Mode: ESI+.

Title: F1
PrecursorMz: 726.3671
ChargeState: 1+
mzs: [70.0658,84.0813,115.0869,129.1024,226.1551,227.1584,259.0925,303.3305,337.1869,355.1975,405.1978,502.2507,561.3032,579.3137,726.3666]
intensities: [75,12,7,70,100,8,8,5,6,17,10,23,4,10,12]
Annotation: Low-mass fragments fit 115.0869 C5H11N2O+, 84.0813 C5H10N+, 70.0658 C4H8N+. Formula: undetermined. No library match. Eluted at 7.5 min.

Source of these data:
Source: Vipera
Instrument: Q Exactive HF
Preparation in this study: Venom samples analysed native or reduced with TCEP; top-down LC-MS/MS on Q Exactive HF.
Treatment: reduced with TCEP
Material: venom
Data set: Top-down venomics of 12 turkish viper species
Tags: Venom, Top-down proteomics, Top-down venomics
